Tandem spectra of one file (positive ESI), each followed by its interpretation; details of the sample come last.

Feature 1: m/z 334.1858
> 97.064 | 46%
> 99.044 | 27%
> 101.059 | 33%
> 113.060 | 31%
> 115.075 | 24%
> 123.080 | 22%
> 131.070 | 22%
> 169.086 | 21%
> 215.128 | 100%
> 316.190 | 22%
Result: Ion formula probably C15H28NO7+. The call may need more than this one scan. Elutes at 1356 s.
Annotated peaks: 215.128 C11H19O4+; 169.086 C9H13O3+; 131.070 C6H11O3+; 123.080 C8H11O+; 115.075 C6H11O2+; 113.060 C6H9O2+; 101.059 C5H9O2+; 99.044 C5H7O2+; 97.064 C6H9O+

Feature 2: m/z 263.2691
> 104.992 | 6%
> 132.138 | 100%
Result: Ion formula probably C14H35N2O2+. Elutes at 1391 s.
Annotated peaks: 132.138 C7H18NO+

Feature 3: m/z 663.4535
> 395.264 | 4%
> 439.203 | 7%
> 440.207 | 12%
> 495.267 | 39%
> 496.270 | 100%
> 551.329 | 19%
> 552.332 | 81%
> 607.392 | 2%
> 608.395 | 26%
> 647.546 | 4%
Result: Likely Tris(2,4-di-tert-butylphenyl)phosphate, CC(C)(C)c1ccc(OP(=O)(Oc2ccc(C(C)(C)C)cc2C(C)(C)C)Oc2ccc(C(C)(C)C)cc2C(C)(C)C)c(C(C)(C)C)c1 (C42H63O4P, [M+H]+). Elutes at 1388 s.

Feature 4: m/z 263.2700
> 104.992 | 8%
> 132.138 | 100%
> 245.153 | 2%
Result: Ion formula probably C14H35N2O2+. Elutes at 1363 s.
Annotated peaks: 132.138 C7H18NO+

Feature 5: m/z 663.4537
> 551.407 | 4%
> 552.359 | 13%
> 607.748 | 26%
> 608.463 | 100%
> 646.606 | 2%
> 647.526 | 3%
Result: Ion formula C42H64O4P+; adduct and structure open. A better scan would help confirm this. Some main peaks are unassigned, so the spectrum may be mixed. Elutes at 1350 s.

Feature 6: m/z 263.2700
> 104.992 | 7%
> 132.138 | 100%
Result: Ion formula probably C14H35N2O2+. Elutes at 1342 s.
Annotated peaks: 132.138 C7H18NO+

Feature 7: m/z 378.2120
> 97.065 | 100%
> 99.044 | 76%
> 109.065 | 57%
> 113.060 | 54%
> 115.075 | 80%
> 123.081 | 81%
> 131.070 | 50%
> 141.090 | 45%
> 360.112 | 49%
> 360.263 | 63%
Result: Ion formula probably C17H32NO8+. The call may need more than this one scan. Elutes at 1385 s.
Annotated peaks: 141.090 C8H13O2+; 131.070 C6H11O3+; 123.081 C8H11O+; 115.075 C6H11O2+; 113.060 C6H9O2+; 109.065 C7H9O+; 99.044 C5H7O2+; 97.065 C6H9O+

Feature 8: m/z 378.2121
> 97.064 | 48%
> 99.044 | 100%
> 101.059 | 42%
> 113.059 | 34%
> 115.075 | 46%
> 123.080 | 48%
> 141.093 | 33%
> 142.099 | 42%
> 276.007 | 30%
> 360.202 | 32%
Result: Ion formula probably C17H32NO8+. A better scan would help confirm this. Elutes at 1353 s.
Annotated peaks: 360.202 C17H30NO7+ loss of H2O; 123.080 C8H11O+; 115.075 C6H11O2+; 113.059 C6H9O2+; 101.059 C5H9O2+; 99.044 C5H7O2+; 97.064 C6H9O+

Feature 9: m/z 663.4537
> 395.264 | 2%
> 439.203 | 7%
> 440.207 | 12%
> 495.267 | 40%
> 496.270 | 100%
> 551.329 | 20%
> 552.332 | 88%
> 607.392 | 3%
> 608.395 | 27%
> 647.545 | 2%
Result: Likely Tris(2,4-di-tert-butylphenyl)phosphate, CC(C)(C)c1ccc(OP(=O)(Oc2ccc(C(C)(C)C)cc2C(C)(C)C)Oc2ccc(C(C)(C)C)cc2C(C)(C)C)c(C(C)(C)C)c1 (C42H63O4P, [M+H]+). Elutes at 1349 s.

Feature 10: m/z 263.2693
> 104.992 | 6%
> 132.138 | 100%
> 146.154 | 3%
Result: Ion formula probably C14H35N2O2+. Elutes at 1373 s.
Annotated peaks: 132.138 C7H18NO+

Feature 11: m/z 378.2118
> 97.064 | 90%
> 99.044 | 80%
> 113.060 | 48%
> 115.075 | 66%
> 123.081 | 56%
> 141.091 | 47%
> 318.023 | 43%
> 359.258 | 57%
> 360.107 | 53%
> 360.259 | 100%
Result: Ion formula probably C17H32NO8+. The call may need more than this one scan. Elutes at 1393 s.

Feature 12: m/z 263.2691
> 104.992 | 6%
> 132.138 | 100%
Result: Ion formula probably C14H35N2O2+. Elutes at 1384 s.
Annotated peaks: 132.138 C7H18NO+

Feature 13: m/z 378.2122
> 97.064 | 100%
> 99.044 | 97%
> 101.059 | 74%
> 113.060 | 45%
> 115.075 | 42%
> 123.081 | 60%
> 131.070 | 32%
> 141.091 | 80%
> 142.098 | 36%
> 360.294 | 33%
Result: Ion formula probably C17H32NO8+. The call may need more than this one scan. Elutes at 1346 s.
Annotated peaks: 141.091 C8H13O2+; 131.070 C6H11O3+; 123.081 C8H11O+; 115.075 C6H11O2+; 113.060 C6H9O2+; 101.059 C5H9O2+; 99.044 C5H7O2+; 97.064 C6H9O+

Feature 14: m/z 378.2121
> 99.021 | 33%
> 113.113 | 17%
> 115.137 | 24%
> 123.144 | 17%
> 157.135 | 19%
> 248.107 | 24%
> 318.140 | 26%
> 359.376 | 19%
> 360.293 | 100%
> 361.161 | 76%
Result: Ion formula probably C17H32NO8+. A better scan would help confirm this. Elutes at 1355 s.

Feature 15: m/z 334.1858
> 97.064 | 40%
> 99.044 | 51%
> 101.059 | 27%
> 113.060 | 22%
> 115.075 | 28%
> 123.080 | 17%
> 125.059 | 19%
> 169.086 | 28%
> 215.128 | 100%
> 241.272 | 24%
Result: Ion formula probably C15H28NO7+. The call may need more than this one scan. Elutes at 1380 s.
Annotated peaks: 215.128 C11H19O4+; 169.086 C9H13O3+; 125.059 C7H9O2+; 123.080 C8H11O+; 115.075 C6H11O2+; 113.060 C6H9O2+; 101.059 C5H9O2+; 99.044 C5H7O2+; 97.064 C6H9O+

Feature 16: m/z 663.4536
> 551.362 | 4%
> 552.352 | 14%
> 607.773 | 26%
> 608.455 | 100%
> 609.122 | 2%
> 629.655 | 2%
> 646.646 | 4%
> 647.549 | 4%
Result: Ion formula C42H64O4P+; adduct and structure open. A better scan would help confirm this. Some main peaks are unassigned, so the spectrum may be mixed. Elutes at 1380 s.

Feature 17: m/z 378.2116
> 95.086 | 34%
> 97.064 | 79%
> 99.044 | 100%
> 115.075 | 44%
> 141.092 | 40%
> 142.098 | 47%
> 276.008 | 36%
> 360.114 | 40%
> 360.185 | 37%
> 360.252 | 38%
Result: Ion formula probably C17H32NO8+. Elutes at 1407 s.
Annotated peaks: 115.075 C6H11O2+; 99.044 C5H7O2+; 97.064 C6H9O+; 95.086 C7H11+

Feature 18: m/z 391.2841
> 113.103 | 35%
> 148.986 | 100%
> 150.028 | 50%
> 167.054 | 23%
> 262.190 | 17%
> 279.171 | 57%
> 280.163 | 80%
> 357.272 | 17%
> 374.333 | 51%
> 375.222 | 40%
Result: Ion formula probably C24H39O4+. A better scan would help confirm this. Some main peaks are unassigned, so the spectrum may be mixed. Elutes at 1347 s.

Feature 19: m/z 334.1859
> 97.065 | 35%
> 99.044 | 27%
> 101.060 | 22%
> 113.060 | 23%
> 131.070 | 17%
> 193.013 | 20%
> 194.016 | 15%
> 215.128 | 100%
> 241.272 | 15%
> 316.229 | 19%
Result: Ion formula probably C15H28NO7+. The call may need more than this one scan. Elutes at 1400 s.
Annotated peaks: 215.128 C11H19O4+; 131.070 C6H11O3+; 113.060 C6H9O2+; 101.060 C5H9O2+; 99.044 C5H7O2+; 97.065 C6H9O+

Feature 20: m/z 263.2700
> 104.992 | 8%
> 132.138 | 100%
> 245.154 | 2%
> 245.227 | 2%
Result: Ion formula probably C14H35N2O2+. Elutes at 1350 s.
Annotated peaks: 132.138 C7H18NO+

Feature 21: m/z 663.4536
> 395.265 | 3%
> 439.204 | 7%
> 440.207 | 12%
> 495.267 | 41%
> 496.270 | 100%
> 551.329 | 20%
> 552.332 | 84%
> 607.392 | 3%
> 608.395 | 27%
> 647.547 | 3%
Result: Likely Tris(2,4-di-tert-butylphenyl)phosphate, CC(C)(C)c1ccc(OP(=O)(Oc2ccc(C(C)(C)C)cc2C(C)(C)C)Oc2ccc(C(C)(C)C)cc2C(C)(C)C)c(C(C)(C)C)c1 (C42H63O4P, [M+H]+). Elutes at 1379 s.

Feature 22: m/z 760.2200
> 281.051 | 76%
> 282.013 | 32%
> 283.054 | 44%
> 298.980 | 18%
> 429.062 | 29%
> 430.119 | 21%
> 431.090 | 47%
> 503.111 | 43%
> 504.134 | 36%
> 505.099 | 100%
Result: Reads as siloxane background ion. A better scan would help confirm this. Elutes at 1367 s.

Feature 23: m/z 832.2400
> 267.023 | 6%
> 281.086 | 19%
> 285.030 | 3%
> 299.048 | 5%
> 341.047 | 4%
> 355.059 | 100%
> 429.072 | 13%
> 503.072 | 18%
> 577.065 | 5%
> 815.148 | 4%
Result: Reads as siloxane background ion. A better scan would help confirm this. Elutes at 1412 s.

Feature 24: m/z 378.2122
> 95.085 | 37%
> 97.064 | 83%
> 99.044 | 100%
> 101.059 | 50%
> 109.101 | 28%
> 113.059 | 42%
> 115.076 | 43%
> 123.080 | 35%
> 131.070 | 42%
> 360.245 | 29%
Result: Ion formula probably C17H32NO8+. The call may need more than this one scan. Elutes at 1375 s.
Annotated peaks: 131.070 C6H11O3+; 123.080 C8H11O+; 115.076 C6H11O2+; 113.059 C6H9O2+; 109.101 C8H13+; 101.059 C5H9O2+; 99.044 C5H7O2+; 97.064 C6H9O+; 95.085 C7H11+

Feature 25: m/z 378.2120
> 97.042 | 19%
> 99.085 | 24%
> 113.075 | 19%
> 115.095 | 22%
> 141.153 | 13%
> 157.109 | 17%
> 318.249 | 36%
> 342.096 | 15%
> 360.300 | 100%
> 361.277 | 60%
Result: No confident match or formula. Elutes at 1386 s.

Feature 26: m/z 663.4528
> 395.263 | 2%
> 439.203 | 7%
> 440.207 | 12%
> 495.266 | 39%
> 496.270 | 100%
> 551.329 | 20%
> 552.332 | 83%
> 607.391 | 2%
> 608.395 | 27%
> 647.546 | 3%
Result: Likely Tris(2,4-di-tert-butylphenyl)phosphate, CC(C)(C)c1ccc(OP(=O)(Oc2ccc(C(C)(C)C)cc2C(C)(C)C)Oc2ccc(C(C)(C)C)cc2C(C)(C)C)c(C(C)(C)C)c1 (C42H63O4P, [M+H]+). Elutes at 1361 s.

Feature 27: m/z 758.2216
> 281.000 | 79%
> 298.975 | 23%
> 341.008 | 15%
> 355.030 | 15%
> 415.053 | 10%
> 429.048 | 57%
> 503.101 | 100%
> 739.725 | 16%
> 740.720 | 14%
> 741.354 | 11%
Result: Reads as siloxane background ion. A better scan would help confirm this. Elutes at 1379 s.

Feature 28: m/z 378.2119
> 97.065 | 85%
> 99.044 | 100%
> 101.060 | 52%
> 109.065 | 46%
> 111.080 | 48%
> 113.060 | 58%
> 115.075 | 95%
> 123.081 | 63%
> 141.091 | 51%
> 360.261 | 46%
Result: Ion formula probably C17H32NO8+. A better scan would help confirm this. Elutes at 1365 s.
Annotated peaks: 141.091 C8H13O2+; 123.081 C8H11O+; 115.075 C6H11O2+; 113.060 C6H9O2+; 111.080 C7H11O+; 109.065 C7H9O+; 101.060 C5H9O2+; 99.044 C5H7O2+; 97.065 C6H9O+

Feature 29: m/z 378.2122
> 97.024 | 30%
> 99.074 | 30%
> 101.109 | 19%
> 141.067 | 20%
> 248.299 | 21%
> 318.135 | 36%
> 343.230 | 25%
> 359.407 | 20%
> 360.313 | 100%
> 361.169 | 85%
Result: No confident match or formula. Elutes at 1346 s.

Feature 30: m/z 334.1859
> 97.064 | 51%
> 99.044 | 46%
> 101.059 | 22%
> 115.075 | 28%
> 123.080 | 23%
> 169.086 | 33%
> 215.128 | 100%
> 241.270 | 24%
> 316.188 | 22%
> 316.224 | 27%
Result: Ion formula probably C15H28NO7+. The call may need more than this one scan. Elutes at 1420 s.
Annotated peaks: 215.128 C11H19O4+; 169.086 C9H13O3+; 123.080 C8H11O+; 115.075 C6H11O2+; 101.059 C5H9O2+; 99.044 C5H7O2+; 97.064 C6H9O+

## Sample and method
Mass spectrometer: LTQ Velos ETD
Run type: blank
Method: LC-MS/MS lipidomics, positive mode
Title: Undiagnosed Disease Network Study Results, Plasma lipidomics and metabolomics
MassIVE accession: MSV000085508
